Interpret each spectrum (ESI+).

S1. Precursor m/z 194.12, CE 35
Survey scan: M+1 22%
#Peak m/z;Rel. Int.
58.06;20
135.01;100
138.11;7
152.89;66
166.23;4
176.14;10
Ion formula probably C11H16NO2+. The call may need more than this one scan. RT 848 s.

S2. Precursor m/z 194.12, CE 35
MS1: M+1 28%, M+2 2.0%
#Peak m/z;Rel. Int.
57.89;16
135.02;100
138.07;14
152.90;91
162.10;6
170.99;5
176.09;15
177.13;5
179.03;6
Ion formula probably C11H16NO2+. The call may need more than this one scan. RT 855 s.

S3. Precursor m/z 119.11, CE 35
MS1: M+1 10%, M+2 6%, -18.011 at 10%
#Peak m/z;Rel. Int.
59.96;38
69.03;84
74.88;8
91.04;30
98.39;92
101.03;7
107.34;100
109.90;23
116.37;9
Ion formula probably C6H15O2+. The call may need more than this one scan. RT 856 s.

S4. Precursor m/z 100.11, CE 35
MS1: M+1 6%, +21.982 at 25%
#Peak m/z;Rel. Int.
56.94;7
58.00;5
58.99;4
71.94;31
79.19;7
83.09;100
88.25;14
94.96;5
Ion formula probably C6H14N+. The call may need more than this one scan. RT 869 s.

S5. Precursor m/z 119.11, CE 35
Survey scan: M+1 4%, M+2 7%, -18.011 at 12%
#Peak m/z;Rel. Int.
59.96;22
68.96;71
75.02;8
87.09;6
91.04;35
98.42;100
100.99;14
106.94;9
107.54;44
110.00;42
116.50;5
Ion formula probably C6H15O2+. The call may need more than this one scan. RT 873 s.

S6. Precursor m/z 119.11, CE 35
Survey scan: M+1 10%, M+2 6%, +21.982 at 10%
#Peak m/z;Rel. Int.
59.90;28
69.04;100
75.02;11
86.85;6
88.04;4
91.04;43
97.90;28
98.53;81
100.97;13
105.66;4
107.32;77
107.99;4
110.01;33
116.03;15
Ion formula probably C6H15O2+. The call may need more than this one scan. RT 876 s.

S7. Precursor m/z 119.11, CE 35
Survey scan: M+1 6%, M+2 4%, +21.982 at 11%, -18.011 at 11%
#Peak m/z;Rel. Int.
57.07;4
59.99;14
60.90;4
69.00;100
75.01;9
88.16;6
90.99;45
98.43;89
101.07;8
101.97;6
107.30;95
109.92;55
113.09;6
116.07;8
Ion formula probably C6H15O2+. The call may need more than this one scan. RT 883 s.

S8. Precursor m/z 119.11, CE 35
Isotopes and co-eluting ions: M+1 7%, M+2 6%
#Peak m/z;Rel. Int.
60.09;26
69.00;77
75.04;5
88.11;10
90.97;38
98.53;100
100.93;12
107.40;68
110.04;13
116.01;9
Ion formula probably C6H15O2+. The call may need more than this one scan. RT 890 s.

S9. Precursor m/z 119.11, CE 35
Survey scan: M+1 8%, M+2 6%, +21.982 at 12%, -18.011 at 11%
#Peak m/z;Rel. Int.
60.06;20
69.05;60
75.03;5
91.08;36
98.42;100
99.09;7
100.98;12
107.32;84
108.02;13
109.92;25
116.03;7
Ion formula probably C6H15O2+. The call may need more than this one scan. RT 895 s.

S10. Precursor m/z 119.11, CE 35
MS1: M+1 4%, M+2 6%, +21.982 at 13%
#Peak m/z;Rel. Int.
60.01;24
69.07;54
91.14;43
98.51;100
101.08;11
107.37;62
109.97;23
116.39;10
Ion formula probably C6H15O2+. The call may need more than this one scan. RT 898 s.

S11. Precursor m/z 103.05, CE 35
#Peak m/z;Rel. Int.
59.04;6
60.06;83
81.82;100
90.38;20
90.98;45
Ion formula probably C3H7N2O2+. The call may need more than this one scan. RT 900 s.

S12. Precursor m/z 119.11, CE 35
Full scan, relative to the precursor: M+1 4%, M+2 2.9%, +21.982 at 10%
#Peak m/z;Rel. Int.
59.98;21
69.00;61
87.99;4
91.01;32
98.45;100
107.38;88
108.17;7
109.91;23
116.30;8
Ion formula probably C6H15O2+. The call may need more than this one scan. RT 910 s.

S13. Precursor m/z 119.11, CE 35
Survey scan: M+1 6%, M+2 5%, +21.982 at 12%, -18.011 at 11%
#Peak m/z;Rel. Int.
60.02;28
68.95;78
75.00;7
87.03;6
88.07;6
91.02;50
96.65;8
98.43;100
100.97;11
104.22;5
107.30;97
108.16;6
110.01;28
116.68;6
Ion formula probably C6H15O2+. The call may need more than this one scan. RT 924 s.

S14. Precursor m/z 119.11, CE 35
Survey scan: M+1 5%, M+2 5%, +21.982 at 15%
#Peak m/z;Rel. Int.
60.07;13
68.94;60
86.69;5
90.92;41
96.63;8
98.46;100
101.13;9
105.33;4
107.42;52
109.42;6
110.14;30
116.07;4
Ion formula probably C6H15O2+. The call may need more than this one scan. RT 927 s.

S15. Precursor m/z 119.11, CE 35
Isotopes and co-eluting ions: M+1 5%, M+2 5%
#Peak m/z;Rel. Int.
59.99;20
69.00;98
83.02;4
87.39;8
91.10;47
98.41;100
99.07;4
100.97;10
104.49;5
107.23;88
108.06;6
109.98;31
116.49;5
Ion formula probably C6H15O2+. The call may need more than this one scan. RT 929 s.

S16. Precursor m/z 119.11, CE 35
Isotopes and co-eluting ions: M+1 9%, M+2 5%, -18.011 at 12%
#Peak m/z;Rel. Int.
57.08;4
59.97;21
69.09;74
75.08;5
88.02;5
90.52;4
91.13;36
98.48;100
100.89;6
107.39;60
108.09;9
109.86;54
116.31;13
Ion formula probably C6H15O2+. The call may need more than this one scan. RT 932 s.

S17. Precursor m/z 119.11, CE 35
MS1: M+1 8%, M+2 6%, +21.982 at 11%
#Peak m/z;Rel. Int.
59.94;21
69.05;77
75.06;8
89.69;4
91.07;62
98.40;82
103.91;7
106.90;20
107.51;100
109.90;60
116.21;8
Ion formula probably C6H15O2+. The call may need more than this one scan. RT 934 s.

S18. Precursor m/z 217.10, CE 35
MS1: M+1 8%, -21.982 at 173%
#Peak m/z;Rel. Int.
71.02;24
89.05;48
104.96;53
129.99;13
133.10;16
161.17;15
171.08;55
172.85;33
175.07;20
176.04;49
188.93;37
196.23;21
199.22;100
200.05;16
Ion formula probably C10H17O5+. The call may need more than this one scan. RT 934 s.

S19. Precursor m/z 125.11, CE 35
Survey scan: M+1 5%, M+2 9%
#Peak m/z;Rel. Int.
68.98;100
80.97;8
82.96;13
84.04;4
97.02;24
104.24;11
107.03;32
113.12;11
Ion formula probably C7H13N2+. The call may need more than this one scan. RT 937 s.

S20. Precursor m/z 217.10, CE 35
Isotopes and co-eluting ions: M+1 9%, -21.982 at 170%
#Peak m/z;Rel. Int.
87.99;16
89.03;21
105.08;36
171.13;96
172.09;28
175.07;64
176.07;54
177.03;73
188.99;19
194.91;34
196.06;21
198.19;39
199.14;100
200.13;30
Ion formula probably C10H17O5+. The call may need more than this one scan. RT 940 s.

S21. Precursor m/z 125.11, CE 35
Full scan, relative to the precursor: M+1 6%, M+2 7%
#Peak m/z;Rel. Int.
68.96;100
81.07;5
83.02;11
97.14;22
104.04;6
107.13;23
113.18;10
Ion formula probably C7H13N2+. The call may need more than this one scan. RT 941 s.

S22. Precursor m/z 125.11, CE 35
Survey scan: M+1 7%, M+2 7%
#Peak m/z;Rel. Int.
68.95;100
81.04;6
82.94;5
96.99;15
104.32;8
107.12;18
Ion formula probably C7H13N2+. The call may need more than this one scan. RT 943 s.

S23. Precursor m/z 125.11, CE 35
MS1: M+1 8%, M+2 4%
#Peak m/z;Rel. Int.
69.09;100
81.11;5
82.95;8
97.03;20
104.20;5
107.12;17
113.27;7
Ion formula probably C7H13N2+. The call may need more than this one scan. RT 945 s.

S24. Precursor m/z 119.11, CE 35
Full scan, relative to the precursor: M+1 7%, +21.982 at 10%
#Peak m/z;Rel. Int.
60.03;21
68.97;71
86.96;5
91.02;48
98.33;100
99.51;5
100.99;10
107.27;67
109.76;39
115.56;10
Ion formula probably C6H15O2+. The call may need more than this one scan. RT 946 s.

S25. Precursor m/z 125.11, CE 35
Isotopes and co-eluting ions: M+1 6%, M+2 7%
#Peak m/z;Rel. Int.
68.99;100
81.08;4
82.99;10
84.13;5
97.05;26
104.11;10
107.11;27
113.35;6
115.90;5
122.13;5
Ion formula probably C7H13N2+. The call may need more than this one scan. RT 948 s.

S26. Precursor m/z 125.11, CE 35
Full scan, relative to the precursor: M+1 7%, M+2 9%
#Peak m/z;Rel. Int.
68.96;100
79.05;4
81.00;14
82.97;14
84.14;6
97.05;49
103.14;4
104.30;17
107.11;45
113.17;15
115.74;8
Ion formula probably C7H13N2+. The call may need more than this one scan. RT 951 s.

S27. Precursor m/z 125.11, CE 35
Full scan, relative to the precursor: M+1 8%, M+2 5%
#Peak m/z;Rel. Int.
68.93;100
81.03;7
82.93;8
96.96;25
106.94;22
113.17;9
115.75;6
Ion formula probably C7H13N2+. The call may need more than this one scan. RT 956 s.

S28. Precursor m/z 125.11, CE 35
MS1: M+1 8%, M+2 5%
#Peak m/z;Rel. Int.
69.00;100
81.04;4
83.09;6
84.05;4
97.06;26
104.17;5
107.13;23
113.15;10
Ion formula probably C7H13N2+. The call may need more than this one scan. RT 958 s.

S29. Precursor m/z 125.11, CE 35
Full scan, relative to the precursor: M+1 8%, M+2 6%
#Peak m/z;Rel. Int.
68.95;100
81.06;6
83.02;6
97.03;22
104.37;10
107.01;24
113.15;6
Ion formula probably C7H13N2+. The call may need more than this one scan. RT 962 s.

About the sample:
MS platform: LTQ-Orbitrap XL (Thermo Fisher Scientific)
Sample: a blank or control run
Study: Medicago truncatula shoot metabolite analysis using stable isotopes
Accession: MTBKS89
